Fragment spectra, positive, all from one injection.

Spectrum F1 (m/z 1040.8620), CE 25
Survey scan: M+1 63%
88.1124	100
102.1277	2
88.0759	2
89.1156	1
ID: Tentative composition C68H114NO6+. Retention 15.7 min.

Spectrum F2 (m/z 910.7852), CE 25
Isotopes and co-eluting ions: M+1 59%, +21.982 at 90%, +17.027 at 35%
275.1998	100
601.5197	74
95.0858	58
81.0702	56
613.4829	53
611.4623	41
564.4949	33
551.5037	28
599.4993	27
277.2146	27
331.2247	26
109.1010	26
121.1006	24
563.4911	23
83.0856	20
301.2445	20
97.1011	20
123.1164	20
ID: Fragments with one fitting formula: 123.1164 C9H15+, 121.1006 C9H13+, 109.1010 C8H13+, 97.1011 C7H13+, 95.0858 C7H11+, 83.0856 C6H11+, 81.0702 C6H9+. Formula: undetermined. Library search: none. Retention 15.7 min.

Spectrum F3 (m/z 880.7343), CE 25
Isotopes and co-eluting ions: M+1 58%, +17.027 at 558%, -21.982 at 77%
535.4712	100	C34H63O4+
197.0805	72	C10H13O4+
575.5022	71	C37H67O4+
95.0858	51	C7H11+
81.0703	50	C6H9+
109.1013	38	C8H13+
579.5283	33
121.1011	26	C9H13+
83.0859	25	C6H11+
123.1168	24	C9H15+
135.1167	21	C10H15+
93.0701	20	C7H9+
581.5410	20
580.5352	20
578.5219	20
607.4672	18
621.4878	17	C41H65O4+
609.4870	16	C40H65O4+
ID: Tentative composition C56H98NO6+. Retention 15.7 min.

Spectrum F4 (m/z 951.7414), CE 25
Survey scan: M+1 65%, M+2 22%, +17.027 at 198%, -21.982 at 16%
951.7383	100	C61H100NaO6+ (precursor)
671.5004	14	C43H68NaO4+
621.4845	6	C39H66NaO4+
649.5179	5
599.5015	3
81.0703	2	C6H9+
95.0858	2	C7H11+
353.2424	2
237.9218	1
93.0700	1	C7H9+
123.1167	1	C9H15+
109.1014	1	C8H13+
119.0856	1	C9H11+
91.0546	1	C7H7+
263.2355	1	C16H32NaO+
653.5262	1	C44H70NaO2+
121.1010	1	C9H13+
79.0548	1	C6H7+
ID: Tentative composition C61H100NaO6+. Retention 15.7 min.

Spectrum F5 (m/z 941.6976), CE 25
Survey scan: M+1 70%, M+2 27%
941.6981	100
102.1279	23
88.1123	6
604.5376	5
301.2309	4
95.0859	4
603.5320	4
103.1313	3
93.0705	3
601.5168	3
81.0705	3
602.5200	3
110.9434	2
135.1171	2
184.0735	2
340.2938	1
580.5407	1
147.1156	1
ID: Composition C59H98KO6+; not identified further. This ion alone may not settle the call. Retention 15.7 min.

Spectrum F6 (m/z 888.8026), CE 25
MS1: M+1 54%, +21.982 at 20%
88.1124	100
601.5182	34	C39H69O4+
81.0703	4
95.0859	4
575.5015	4
577.5128	3
109.1012	2
615.4988	2
121.1015	2
123.1171	2
83.0859	2
135.1166	1
629.5499	1
97.1014	1
263.2369	1
265.2533	1
589.5000	1
573.4875	1
ID: Tentative composition C56H106NO6+. Retention 15.7 min.

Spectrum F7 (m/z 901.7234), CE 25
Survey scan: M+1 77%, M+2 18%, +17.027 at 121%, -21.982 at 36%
901.7230	100	C57H98NaO6+ (precursor)
621.4843	20	C39H66NaO4+
599.5023	9
603.5160	3	C42H67O2+
602.5143	3
81.0704	3	C6H9+
95.0857	2	C7H11+
604.5179	2
601.5095	2
109.1012	1	C8H13+
263.2368	1	C18H31O+
123.1165	1	C9H15+
303.2294	1	C18H32NaO2+
121.1012	1
600.5082	1
83.0858	1
135.1159	1
ID: Tentative composition C57H98NaO6+. Retention 15.9 min.

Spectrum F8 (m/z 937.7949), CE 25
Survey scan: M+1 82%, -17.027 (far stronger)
301.2150	100
81.0703	43	C6H9+
639.5225	39	C41H69NO4+•
95.0853	30	C7H11+
602.5207	24	C41H66N2O+•
573.4777	24	C36H63NO4+•
599.5018	23
96.0886	21
121.1017	20	C9H13+
885.4780	19
83.0862	18	C6H11+
333.0614	18
231.9932	16
ID: Tentative composition C59H105N2O6+. This ion alone may not settle the call. Retention 15.9 min.

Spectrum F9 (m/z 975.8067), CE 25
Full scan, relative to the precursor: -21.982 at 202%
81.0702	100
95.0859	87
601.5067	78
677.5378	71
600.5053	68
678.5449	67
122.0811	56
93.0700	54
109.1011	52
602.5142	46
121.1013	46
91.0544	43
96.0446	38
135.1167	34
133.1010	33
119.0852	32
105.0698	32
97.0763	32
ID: Fragments with one fitting formula: 135.1167 C10H15+, 133.1010 C10H13+, 122.0811 C4H12NO3+, 121.1013 C9H13+, 119.0852 C9H11+, 109.1011 C8H13+, 105.0698 C8H9+, 97.0763 C5H9N2+, 96.0446 C5H6NO+, 95.0859 C7H11+, 93.0700 C7H9+, 91.0544 C7H7+, 81.0702 C6H9+. Formula: undetermined. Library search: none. Retention 15.9 min.

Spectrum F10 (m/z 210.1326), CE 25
210.1327	100	C8H20NO5+ (precursor)
106.0864	76	C4H12NO2+
118.0862	16	C5H12NO2+ loss of C3H8O3
88.0760	12	C4H10NO+
192.1221	7
123.0109	2
174.1121	1
ID: [M+H]+ of C8H19NO5; a weak lead is bis-tris, OCCN(CCO)C(CO)(CO)CO or something close to it. Class: Organonitrogen compounds. Retention 15.9 min.
Structure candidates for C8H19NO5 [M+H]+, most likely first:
  bis-tris, OCCN(CCO)C(CO)(CO)CO 33%
  something else 67%

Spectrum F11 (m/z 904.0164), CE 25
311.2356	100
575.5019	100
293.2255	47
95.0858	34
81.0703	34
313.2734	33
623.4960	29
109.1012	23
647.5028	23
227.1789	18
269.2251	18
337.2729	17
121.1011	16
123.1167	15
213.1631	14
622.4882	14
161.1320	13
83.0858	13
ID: Fragments with one fitting formula: 161.1320 C12H17+, 123.1167 C9H15+, 121.1011 C9H13+, 109.1012 C8H13+, 95.0858 C7H11+, 83.0858 C6H11+, 81.0703 C6H9+. Formula: undetermined. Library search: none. Retention 15.9 min.

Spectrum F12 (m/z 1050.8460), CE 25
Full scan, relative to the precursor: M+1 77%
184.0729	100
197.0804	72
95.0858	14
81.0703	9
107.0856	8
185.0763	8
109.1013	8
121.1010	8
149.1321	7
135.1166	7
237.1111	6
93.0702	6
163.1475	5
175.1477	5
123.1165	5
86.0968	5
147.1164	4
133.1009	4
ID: Fragments with one fitting formula: 149.1321 C11H17+, 135.1166 C10H15+, 121.1010 C9H13+, 109.1013 C8H13+, 107.0856 C8H11+, 95.0858 C7H11+, 93.0702 C7H9+, 81.0703 C6H9+. Formula: undetermined. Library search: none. Retention 16.1 min.

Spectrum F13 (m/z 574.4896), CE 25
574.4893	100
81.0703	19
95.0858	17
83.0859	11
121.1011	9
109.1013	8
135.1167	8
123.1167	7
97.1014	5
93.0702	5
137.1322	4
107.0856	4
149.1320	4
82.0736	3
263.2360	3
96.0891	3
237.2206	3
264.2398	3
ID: Fragments with one fitting formula: 149.1320 C11H17+, 137.1322 C10H17+, 135.1167 C10H15+, 123.1167 C9H15+, 121.1011 C9H13+, 109.1013 C8H13+, 107.0856 C8H11+, 97.1014 C7H13+, 95.0858 C7H11+, 93.0702 C7H9+, 83.0859 C6H11+, 81.0703 C6H9+. Formula: undetermined. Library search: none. Retention 16.2 min.

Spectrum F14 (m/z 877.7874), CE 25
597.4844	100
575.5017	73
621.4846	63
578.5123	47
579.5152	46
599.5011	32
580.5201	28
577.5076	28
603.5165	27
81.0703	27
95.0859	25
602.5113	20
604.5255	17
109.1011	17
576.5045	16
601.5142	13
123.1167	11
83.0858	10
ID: Fragments with one fitting formula: 123.1167 C9H15+, 109.1011 C8H13+, 95.0859 C7H11+, 83.0858 C6H11+, 81.0703 C6H9+. Formula: undetermined. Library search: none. The spectrum may be mixed. Retention 16.2 min.

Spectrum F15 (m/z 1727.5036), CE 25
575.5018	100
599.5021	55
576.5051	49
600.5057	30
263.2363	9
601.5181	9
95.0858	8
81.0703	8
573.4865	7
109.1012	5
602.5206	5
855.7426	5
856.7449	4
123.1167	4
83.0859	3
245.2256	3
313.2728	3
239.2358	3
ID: Composition C110H200NO12+; not identified further. This ion alone may not settle the call. Much of the strong signal is not assigned to this ion. Retention 16.2 min.

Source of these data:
Organism: Mus musculus
Instrument: Thermo Q Exactive Plus Orbitrap
Genotype: wild type
Material: liver
Method: positive mode, reversed phase C18
Treatment: 24 h fasting, no NAC
This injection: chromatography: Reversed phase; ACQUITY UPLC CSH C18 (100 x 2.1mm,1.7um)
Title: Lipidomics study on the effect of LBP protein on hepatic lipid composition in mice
